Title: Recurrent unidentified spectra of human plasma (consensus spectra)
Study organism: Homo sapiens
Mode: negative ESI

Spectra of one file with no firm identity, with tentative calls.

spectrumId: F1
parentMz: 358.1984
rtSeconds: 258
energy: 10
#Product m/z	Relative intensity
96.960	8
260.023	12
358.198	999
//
Composition C16H28N3O6-; not identified further. This scan alone may not settle the call.

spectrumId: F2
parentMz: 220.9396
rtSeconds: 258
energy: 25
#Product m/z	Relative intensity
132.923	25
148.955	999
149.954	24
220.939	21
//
Likely inorganic or metal-containing ion.

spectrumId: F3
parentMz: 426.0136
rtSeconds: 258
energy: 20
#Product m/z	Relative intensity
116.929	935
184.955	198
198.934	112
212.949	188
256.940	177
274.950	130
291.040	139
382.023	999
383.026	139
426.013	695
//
Likely inorganic or metal-containing ion.

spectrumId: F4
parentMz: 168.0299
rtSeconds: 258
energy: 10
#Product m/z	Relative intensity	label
67.019	16	C4H3O- (piece *c1ccco1)
100.004	7	C3H2NO3- (C4H4O lost)
123.056	6
124.040	112	C6H6NO2- (CO2 lost)
124.885	6
138.929	25
168.030	999	precursor
//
[M-H]- of C7H7NO4, probably N-(2-furoyl)glycine, O=C(O)CNC(=O)c1ccco1.
Candidates for C7H7NO4 [M-H]-, with the chance of each: 0.76 N-(2-furoyl)glycine, O=C(O)CNC(=O)c1ccco1 | 0.04 [2-(furan-3-yl)-2-oxoethyl]carbamic acid, O=C(O)NCC(=O)c1ccoc1 | 0.20 none of these

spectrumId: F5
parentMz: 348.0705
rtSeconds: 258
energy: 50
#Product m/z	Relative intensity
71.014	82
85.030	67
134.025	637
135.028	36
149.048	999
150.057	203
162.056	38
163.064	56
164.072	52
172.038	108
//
Precursor loses C6H8O6 to 172.038. Small ions: 85.030 C4H5O2-, 71.014 C3H3O2-.

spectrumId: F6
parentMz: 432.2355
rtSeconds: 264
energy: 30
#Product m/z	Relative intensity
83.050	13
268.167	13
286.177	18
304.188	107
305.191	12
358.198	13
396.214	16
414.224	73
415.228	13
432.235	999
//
Precursor loses H2O to 414.224, 2 H2O to 396.214, C6H10O4 to 286.177. Candidate ion formulas, none certain: C19H34N3O8-, score 0.83. The first would be C19H35N3O8 as [M-H]-. If C19H34N3O8-: assigned ions: 414.224 C19H32N3O7-, 396.214 C19H30N3O6-, 358.198 C16H28N3O6-, 304.188 C13H26N3O5-, 286.177 C13H24N3O4-, 268.167 C13H22N3O3-, 83.050 C5H7O-.

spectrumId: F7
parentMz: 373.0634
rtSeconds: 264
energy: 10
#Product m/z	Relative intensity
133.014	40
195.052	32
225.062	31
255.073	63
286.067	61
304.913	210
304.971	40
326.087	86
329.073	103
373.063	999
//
Precursor loses CO2 to 329.073.

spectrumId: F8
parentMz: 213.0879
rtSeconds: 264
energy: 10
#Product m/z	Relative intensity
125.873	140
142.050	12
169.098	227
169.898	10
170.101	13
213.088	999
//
Precursor loses CO2 to 169.098. Small ions: 169.098 C8H13N2O2-, 142.050 C6H8NO3-.
